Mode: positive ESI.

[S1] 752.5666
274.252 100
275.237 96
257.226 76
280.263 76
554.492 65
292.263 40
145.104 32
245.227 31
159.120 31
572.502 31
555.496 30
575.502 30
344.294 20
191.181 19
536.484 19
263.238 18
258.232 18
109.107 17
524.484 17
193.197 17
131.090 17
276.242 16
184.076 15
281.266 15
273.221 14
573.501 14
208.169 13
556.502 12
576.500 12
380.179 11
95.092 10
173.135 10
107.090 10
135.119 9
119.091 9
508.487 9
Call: Probably HexCer 37:4;O3, C43H77NO9, as [M+H]+. (p = 0.78). Eluted at 8.3 min.
Fragment ions: m/z 184.076 C12H10NO+; m/z 191.181 C14H23+; m/z 193.197 C14H25+; m/z 245.227 C18H29+; m/z 257.226 C19H29+; m/z 263.238 C18H31O+; m/z 273.221 C19H29O+; m/z 275.237 C19H31O+; m/z 524.484 C36H62NO+; m/z 576.500 C36H66NO4+

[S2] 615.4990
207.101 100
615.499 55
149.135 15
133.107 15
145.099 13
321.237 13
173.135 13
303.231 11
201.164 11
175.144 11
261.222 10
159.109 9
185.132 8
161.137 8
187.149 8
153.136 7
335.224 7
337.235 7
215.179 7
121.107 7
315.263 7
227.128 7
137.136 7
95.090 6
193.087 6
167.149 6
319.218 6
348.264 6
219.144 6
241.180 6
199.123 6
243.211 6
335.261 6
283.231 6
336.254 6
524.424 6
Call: Tentative composition C39H67O5+. A better scan would help confirm this. Eluted at 9.0 min.

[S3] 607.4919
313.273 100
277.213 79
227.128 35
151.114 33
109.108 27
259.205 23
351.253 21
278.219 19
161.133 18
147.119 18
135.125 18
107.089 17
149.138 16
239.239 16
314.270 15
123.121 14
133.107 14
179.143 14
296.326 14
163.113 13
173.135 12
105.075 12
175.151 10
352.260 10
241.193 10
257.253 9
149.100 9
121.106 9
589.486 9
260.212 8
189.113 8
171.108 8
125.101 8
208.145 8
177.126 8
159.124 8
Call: Tentative composition C37H67O6+. A better scan would help confirm this. Eluted at 9.1 min.

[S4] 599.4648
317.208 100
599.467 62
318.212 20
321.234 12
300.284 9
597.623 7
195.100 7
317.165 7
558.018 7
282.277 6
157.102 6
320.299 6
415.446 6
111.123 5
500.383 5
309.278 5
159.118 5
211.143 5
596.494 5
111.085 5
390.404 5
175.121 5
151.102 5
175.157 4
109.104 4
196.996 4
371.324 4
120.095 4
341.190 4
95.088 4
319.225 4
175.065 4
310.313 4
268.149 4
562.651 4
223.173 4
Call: Tentative composition C36H64NaO5+. A better scan would help confirm this. (p = 0.71). Eluted at 9.4 min.
Fragment ions: m/z 157.102 C12H13+; m/z 159.118 C12H15+; m/z 195.100 C9H16NaO3+; m/z 317.208 C18H30NaO3+; m/z 319.225 C18H32NaO3+; m/z 599.467 C36H64NaO5+ (precursor)

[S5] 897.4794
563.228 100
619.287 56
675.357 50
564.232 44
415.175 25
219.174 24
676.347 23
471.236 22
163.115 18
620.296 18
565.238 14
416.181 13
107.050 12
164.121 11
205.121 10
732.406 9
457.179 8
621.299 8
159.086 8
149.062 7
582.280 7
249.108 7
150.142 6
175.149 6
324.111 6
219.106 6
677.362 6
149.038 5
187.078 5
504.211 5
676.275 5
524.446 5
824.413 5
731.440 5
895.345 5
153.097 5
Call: Tentative composition C53H69O12+. (p = 0.57). Eluted at 9.6 min.
Structure candidates for C53H68O12 [M+H]+, most likely first: CC(C)(C)c1cc(CCC(=O)OCC(COC(=O)CCc2ccc(O)cc2)(COC(=O)CCc2ccc(O)cc2)COC(=O)CCc2cc(C(C)(C)C)c(O)c(C(C)(C)C)c2)ccc1O (in silico): 0.14; none of these: 0.86
Fragment ions: m/z 107.050 C7H7O+; m/z 164.121 C11H16O+•; m/z 175.149 C13H19+; m/z 219.174 C15H23O+; m/z 415.175 C23H27O7+; m/z 457.179 C32H25O3+; m/z 471.236 C34H31O2+; m/z 563.228 C32H35O9+; m/z 675.357 C40H51O9+; m/z 731.440 C41H63O11+

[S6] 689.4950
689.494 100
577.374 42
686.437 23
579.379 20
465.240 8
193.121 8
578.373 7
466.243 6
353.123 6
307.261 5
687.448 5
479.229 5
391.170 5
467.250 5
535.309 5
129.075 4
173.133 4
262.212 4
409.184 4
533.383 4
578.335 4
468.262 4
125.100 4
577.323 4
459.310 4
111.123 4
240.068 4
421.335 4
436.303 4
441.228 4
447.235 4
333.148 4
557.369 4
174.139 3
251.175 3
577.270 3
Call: Low-mass fragments fit 173.133 C13H17+. No formula scored well. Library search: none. Eluted at 9.9 min.

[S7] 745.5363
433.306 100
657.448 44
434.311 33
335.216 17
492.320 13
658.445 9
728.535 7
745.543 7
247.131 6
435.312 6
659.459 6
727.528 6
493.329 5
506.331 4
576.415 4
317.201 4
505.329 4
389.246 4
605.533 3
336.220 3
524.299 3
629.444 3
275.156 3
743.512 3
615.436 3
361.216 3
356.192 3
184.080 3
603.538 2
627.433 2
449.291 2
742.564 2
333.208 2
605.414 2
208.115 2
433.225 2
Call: Formula candidates: C43H73N2O8+ (score 0.20, explains 94%). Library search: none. Eluted at 10.1 min.

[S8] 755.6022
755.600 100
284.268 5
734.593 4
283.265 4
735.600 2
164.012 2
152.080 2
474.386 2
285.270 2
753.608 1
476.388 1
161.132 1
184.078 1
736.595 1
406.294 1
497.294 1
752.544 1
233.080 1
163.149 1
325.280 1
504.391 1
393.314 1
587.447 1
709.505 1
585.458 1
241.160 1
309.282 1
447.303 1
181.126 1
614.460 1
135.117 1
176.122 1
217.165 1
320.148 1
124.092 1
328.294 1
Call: Precursor loses HF to 735.600. Low-mass fragments fit 163.149 C12H19+. No formula scored well. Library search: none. Eluted at 10.1 min.

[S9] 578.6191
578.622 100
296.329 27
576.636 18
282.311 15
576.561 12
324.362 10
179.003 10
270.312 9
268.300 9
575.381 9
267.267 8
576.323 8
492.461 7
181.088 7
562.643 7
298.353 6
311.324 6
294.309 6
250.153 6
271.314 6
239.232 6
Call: Tentative composition C39H80NO+. A better scan would help confirm this. Eluted at 11.3 min.

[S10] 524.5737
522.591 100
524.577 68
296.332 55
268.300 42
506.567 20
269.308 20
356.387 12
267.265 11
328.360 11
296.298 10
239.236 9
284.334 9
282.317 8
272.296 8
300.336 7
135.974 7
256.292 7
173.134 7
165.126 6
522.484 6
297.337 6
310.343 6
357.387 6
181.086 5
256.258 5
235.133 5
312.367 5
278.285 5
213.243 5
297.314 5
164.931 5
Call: C35H74NO+; most likely C35H73NO as [M+H]+. No structure assigned. Likely class: Organonitrogen compounds. (p = 0.82). Eluted at 11.9 min.
Fragment ions: m/z 268.300 C18H38N+; m/z 272.296 C17H38NO+; m/z 282.317 C19H40N+; m/z 284.334 C19H42N+; m/z 296.332 C20H42N+; m/z 328.360 C21H46NO+; m/z 506.567 C35H72N+ (loss of H2O); m/z 524.577 C35H74NO+ (precursor)

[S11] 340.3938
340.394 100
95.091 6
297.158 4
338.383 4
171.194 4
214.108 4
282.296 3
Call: Tentative composition C23H50N+. A better scan would help confirm this. Eluted at 12.1 min.

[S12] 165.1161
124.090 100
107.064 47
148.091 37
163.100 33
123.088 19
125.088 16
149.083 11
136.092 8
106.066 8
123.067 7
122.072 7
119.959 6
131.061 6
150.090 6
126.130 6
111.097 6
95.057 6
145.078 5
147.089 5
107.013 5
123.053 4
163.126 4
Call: Precursor loses NH3 to 148.091. Low-mass fragments fit 106.066 C7H8N+. No formula scored well. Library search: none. Eluted at 12.2 min.

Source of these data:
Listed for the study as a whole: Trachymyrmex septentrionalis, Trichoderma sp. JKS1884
Instrument: maXis
Treatment: Trichoderma sp. JKS1884
Extract: dichloromethane:methanol 2:1
Time: day 4
Material: fungus garden
Project: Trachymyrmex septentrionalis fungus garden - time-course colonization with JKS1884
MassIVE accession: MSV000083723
